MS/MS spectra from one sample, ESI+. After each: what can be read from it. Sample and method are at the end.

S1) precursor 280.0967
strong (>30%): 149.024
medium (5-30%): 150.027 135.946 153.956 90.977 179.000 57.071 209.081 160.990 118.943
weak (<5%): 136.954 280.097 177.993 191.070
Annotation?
Candidate ion formulas, none certain: C17H14NO3+ (score 0.13, explains 25%). RT = 1403 s Energy setting: 30.

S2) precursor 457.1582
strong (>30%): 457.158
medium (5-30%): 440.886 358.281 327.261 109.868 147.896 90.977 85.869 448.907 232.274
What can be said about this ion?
Ion formula C21H26N2NaO8+; adduct and structure open. This ion alone may not settle the call. RT = 1404 s Energy setting: 30.

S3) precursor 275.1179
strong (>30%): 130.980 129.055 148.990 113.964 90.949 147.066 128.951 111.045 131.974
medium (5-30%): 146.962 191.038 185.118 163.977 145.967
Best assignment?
Reads as iron adduct ion (FeC11H25NO3+). Confidence 0.91. RT = 1407 s Energy setting: 30.

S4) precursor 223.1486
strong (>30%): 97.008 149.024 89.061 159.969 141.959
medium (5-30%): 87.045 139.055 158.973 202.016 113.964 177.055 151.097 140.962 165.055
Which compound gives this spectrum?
No annotation. RT = 1409 s Energy setting: 30.

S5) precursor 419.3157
strong (>30%): 149.024 [C8H5O3+] 71.086 [C5H11+] 85.102 [C6H13+]
medium (5-30%): 57.071 [C4H9+] 185.863 367.719 90.978 72.902 95.020
Identity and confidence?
C26H43O4+; most likely C26H42O4 as [M+H]+. No structure assigned. Confidence 0.95. RT = 1409 s Energy setting: 30.
Chance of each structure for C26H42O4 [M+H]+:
30% Diisononyl phthalate, CC(C)CCCCCCOC(=O)c1ccccc1C(=O)OCCCCCCC(C)C
5% Bis(3,5,5-trimethylhexyl) phthalate, CC(CCOC(=O)c1ccccc1C(=O)OCCC(C)CC(C)(C)C)CC(C)(C)C
3% bis(2,4-dimethylheptyl) benzene-1,2-dicarboxylate, CCCC(C)CC(C)COC(=O)c1ccccc1C(=O)OCC(C)CC(C)CCC
62% other

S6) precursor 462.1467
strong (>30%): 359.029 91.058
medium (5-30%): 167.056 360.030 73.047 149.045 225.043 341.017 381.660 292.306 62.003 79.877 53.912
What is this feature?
Likely siloxane background ion. Confidence 0.95. RT = 1412 s Energy setting: 30.

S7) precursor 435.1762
strong (>30%): 93.055 [C3H9O3+] 75.045 [C3H7O2+] 132.045 [C8H6NO+] 57.034 [C3H5O+]
medium (5-30%): 149.023 [C8H5O3+] 225.102 [C14H13N2O+] 346.354 337.130 262.258 150.056 [C8H8NO2+] 90.978 106.065 [C7H8N+] 348.176 109.086
Which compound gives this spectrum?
Best ion formula, uncertain: C21H27N2O8+. Confidence 0.63. RT = 1415 s Energy setting: 30.
Chance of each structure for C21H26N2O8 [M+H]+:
18% O=C(Nc1ccc(Cc2ccc(NC(=O)OCC(O)CO)cc2)cc1)OCC(O)CO (in silico)
82% other

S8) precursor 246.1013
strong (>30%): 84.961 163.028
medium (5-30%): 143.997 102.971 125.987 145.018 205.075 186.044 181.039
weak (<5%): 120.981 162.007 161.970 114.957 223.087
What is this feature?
Reads as calcium adduct ion (CaC9H20NO4+). Confidence 0.85. RT = 1418 s Energy setting: 30.

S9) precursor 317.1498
strong (>30%): 106.066 [C7H8N+] 225.102 [C14H13N2O+ (C3H8O3 lost)] 132.045 [C8H6NO+ (C9H15NO3 lost)] 150.055 [C8H8NO2+ (C9H13NO2 lost)]
medium (5-30%): 226.106 125.097 [C8H13O+ (C9H8N2O3 lost)] 69.070 [C5H9+] 122.111 142.976 59.053 251.053 93.056 [C3H9O3+] 56.935 101.078
What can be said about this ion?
C17H21N2O4+; most likely C17H20N2O4 as [M+H]+. No structure assigned. Confidence 0.71. RT = 1422 s Energy setting: 30.
Chance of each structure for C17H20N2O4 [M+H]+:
18% Nc1ccc(Cc2ccc(NC(=O)OCC(O)CO)cc2)cc1 (in silico)
82% other

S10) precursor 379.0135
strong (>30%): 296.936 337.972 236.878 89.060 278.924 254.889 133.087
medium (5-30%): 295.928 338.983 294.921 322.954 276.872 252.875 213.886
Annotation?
Likely inorganic or metal-containing ion. Confidence 0.80. RT = 1424 s Energy setting: 30.

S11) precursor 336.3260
strong (>30%): 90.977 234.952 95.086 [C7H11+] 83.086 [C6H11+] 111.118 [C8H15+] 294.971 69.071 [C5H9+] 252.921 109.102 [C8H13+] 97.102 [C7H13+] 81.071 [C6H9+]
medium (5-30%): 135.117 [C10H15+] 319.301 [C22H39O+ (NH3 lost)] 311.027
Identity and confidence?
Best ion formula, uncertain: C22H42NO+. Confidence 0.74. RT = 1428 s Energy setting: 30.

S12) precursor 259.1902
strong (>30%): 129.055 [C6H9O3+ (C8H18O lost)] 147.065 [C6H11O4+ (C8H16 lost)] 174.985 111.045 [C6H7O2+ (C8H20O2 lost)] 101.060 [C5H9O2+ (C9H18O2 lost)]
medium (5-30%): 57.071 [C4H9+] 185.118 [C10H17O3+ (C4H10O lost)] 217.032 122.925 113.060 [C6H9O2+ (C8H18O2 lost)] 176.960 171.102 [C9H15O3+ (C5H12O lost)] 200.022 139.963
What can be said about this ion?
[M+H]+ of C14H26O4; best candidate, uncertain: dibutyladipate, CCCCOC(=O)CCCCC(=O)OCCCC. Confidence 0.55. RT = 1429 s Energy setting: 30.
Chance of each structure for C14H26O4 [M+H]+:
55% dibutyladipate, CCCCOC(=O)CCCCC(=O)OCCCC
19% Diisobutyl adipate, CC(C)COC(=O)CCCCC(=O)OCC(C)C
26% other

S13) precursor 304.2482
strong (>30%): 111.117 [C8H15+ (C8H19NO4 lost)]
medium (5-30%): 69.071 [C5H9+] 112.121 199.169 [C12H23O2+ (C4H11NO2 lost)]
weak (<5%): 71.050 70.074 55.055 83.086 89.061
Which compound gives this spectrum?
[M+NH4]+ of C16H30O4, probably 2,2,4-Trimethyl-1,3-pentadienol diisobutyrate, CC(C)C(=O)OCC(C)(C)C(OC(=O)C(C)C)C(C)C. Confidence 0.87. RT = 1438 s Energy setting: 30.
Chance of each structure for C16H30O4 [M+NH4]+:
87% 2,2,4-Trimethyl-1,3-pentadienol diisobutyrate, CC(C)C(=O)OCC(C)(C)C(OC(=O)C(C)C)C(C)C
4% (3-butanoyloxy-2,2,4-trimethylpentyl) butanoate, CCCC(=O)OCC(C)(C)C(OC(=O)CCC)C(C)C
9% other

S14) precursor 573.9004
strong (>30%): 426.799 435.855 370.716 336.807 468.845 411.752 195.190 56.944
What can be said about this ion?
Likely inorganic or metal-containing ion. Confidence 0.65. RT = 1439 s Energy setting: 30.

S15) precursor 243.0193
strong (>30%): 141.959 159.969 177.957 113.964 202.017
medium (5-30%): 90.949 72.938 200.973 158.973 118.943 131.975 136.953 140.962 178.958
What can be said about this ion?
Likely inorganic or metal-containing ion. Confidence 0.80. RT = 1439 s Energy setting: 30.

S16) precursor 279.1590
strong (>30%): 149.024 [C8H5O3+ (C8H18O lost)]
medium (5-30%): 135.946 150.027 57.071 [C4H9+] 153.956 209.081 [C11H13O4+ (C5H10 lost)] 179.000
weak (<5%): 191.071 [C11H11O3+ (C5H12O lost)] 160.990 90.977 136.953 118.943 167.034 172.953
Annotation?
C16H23O4+; most likely C16H22O4 as [M+H]+. No structure assigned. A better scan would help confirm this. Confidence 0.93. RT = 1441 s Energy setting: 30.
Chance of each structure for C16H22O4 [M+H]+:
30% Dibutyl phthalate, CCCCOC(=O)c1ccccc1C(=O)OCCCC
8% Diisobutyl phthalate, CC(C)COC(=O)c1ccccc1C(=O)OCC(C)C
62% other

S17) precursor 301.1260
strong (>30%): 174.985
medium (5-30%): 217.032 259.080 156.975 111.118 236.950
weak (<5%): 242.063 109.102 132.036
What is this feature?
Candidate ion formulas, none certain: C12H22NaO7+ (score 0.31, explains 72%); C18H21O2S+ (score 0.16, explains 63%). RT = 1446 s Energy setting: 30.

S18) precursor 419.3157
strong (>30%): 149.024 [C8H5O3+] 71.086 [C5H11+] 57.071 [C4H9+] 85.102 [C6H13+]
medium (5-30%): 160.155 59.012 [C2H3O2+]
Which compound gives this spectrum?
C26H43O4+; most likely C26H42O4 as [M+H]+. No structure assigned. Likely class: Benzene and substituted derivatives. Confidence 0.97. RT = 1446 s Energy setting: 30.
Chance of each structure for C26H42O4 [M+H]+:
30% Diisononyl phthalate, CC(C)CCCCCCOC(=O)c1ccccc1C(=O)OCCCCCCC(C)C
5% Bis(3,5,5-trimethylhexyl) phthalate, CC(CCOC(=O)c1ccccc1C(=O)OCCC(C)CC(C)(C)C)CC(C)(C)C
3% bis(2,4-dimethylheptyl) benzene-1,2-dicarboxylate, CCCC(C)CC(C)COC(=O)c1ccccc1C(=O)OCC(C)CC(C)CCC
62% other

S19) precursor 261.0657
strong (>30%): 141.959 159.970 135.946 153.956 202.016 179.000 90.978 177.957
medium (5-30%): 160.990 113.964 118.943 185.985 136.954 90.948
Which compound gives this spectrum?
Reads as iron adduct ion (FeC9H19NO4+). Confidence 0.83. RT = 1451 s Energy setting: 30.

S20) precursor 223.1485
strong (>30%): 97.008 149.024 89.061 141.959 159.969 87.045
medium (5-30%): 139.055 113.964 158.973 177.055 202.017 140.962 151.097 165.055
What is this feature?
No annotation. RT = 1451 s Energy setting: 30.

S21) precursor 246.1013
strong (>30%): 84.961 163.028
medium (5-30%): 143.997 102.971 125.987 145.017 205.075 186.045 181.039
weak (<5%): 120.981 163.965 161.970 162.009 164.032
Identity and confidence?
Reads as calcium adduct ion (CaC9H20NO4+). Confidence 0.85. RT = 1453 s Energy setting: 30.

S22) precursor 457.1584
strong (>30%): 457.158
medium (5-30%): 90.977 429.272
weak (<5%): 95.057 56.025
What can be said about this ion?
Ion formula C21H26N2NaO8+; adduct and structure open. This ion alone may not settle the call. RT = 1456 s Energy setting: 30.

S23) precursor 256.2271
strong (>30%): 95.086 [C7H11+ (C8H19NO2 lost)] 113.964 109.102 [C8H13+ (C7H17NO2 lost)] 128.951 69.071 [C5H9+ (C10H21NO2 lost)] 83.086 [C6H11+ (C9H19NO2 lost)] 97.102 [C7H13+ (C8H17NO2 lost)] 146.962 123.117 [C9H15+ (C6H15NO2 lost)] 81.071 [C6H9+ (C9H21NO2 lost)] 111.117 [C8H15+ (C7H15NO2 lost)] 203.180 [C15H23+ (2 H2O + NH3 lost)]
medium (5-30%): 90.948 174.022
What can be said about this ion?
C15H30NO2+; most likely C15H26O2 as [M+NH4]+. No structure assigned. Confidence 0.86. RT = 1456 s Energy setting: 30.
Chance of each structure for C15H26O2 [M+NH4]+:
7% 1-oxacyclohexadec-7-en-2-one, O=C1CCCCC=CCCCCCCCCO1
4% [(E)-dodec-8-enyl] prop-2-enoate, C=CC(=O)OCCCCCCCC=CCCC
89% other

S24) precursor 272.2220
strong (>30%): 208.955 95.086 [C7H11+ (C8H19NO3 lost)] 189.002 109.102 [C8H13+ (C7H17NO3 lost)] 121.102 [C9H13+ (C6H17NO3 lost)] 152.947 81.071 [C6H9+ (C9H21NO3 lost)] 209.190 [C14H25O+ (CH5NO2 lost)] 170.958 255.175 69.071 [C5H9+] 83.086 [C6H11+ (C9H19NO3 lost)] 97.102 [C7H13+ (C8H17NO3 lost)] 213.006
Identity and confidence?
C15H30NO3+; most likely C15H26O3 as [M+NH4]+. No structure assigned. Confidence 0.76. RT = 1461 s Energy setting: 30.

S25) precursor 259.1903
strong (>30%): 129.055 [C6H9O3+ (C8H18O lost)] 111.045 [C6H7O2+ (C8H20O2 lost)] 174.985 147.066 [C6H11O4+ (C8H16 lost)] 101.060 [C5H9O2+ (C9H18O2 lost)]
medium (5-30%): 57.071 [C4H9+] 185.117 [C10H17O3+ (C4H10O lost)] 217.032 171.102 [C9H15O3+ (C5H12O lost)] 139.963 122.925 151.962 113.060 [C6H9O2+ (C8H18O2 lost)] 167.073
Best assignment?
[M+H]+ of C14H26O4; best candidate, uncertain: dibutyladipate, CCCCOC(=O)CCCCC(=O)OCCCC. Likely class: Fatty Acyls. Confidence 0.54. RT = 1464 s Energy setting: 30.
Chance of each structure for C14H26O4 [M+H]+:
54% dibutyladipate, CCCCOC(=O)CCCCC(=O)OCCCC
19% Diisobutyl adipate, CC(C)COC(=O)CCCCC(=O)OCC(C)C
27% other

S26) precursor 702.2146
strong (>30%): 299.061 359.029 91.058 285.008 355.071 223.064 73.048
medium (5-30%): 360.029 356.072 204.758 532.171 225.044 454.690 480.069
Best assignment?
Likely siloxane background ion. Confidence 0.95. RT = 1465 s Energy setting: 30.

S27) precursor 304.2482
strong (>30%): 111.117 [C8H15+ (C8H19NO4 lost)]
medium (5-30%): 69.071 [C5H9+] 112.121 199.170 [C12H23O2+ (C4H11NO2 lost)]
weak (<5%): 71.050 70.074 55.055 200.173 83.086
Annotation?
[M+NH4]+ of C16H30O4, probably 2,2,4-Trimethyl-1,3-pentadienol diisobutyrate, CC(C)C(=O)OCC(C)(C)C(OC(=O)C(C)C)C(C)C. Confidence 0.87. RT = 1472 s Energy setting: 30.
Chance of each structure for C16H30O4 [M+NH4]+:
87% 2,2,4-Trimethyl-1,3-pentadienol diisobutyrate, CC(C)C(=O)OCC(C)(C)C(OC(=O)C(C)C)C(C)C
4% (3-butanoyloxy-2,2,4-trimethylpentyl) butanoate, CCCC(=O)OCC(C)(C)C(OC(=O)CCC)C(C)C
9% other

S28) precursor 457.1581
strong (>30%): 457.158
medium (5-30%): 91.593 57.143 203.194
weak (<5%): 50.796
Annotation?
Ion formula C21H26N2NaO8+; adduct and structure open. This ion alone may not settle the call. RT = 1474 s Energy setting: 30.

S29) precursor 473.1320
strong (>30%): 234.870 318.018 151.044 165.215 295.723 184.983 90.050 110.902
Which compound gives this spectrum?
Ion formula C21H26KN2O8+; adduct and structure open. This ion alone may not settle the call. Much of the strong signal is not assigned to this ion. RT = 1474 s Energy setting: 30.

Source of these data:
Source given for the study: Reticulitermes speratus
Instrument: Q Exactive
Run details: isolate: SMC_MT552; organism: Reticulitermes speratus; tissue: Soldier midgut content
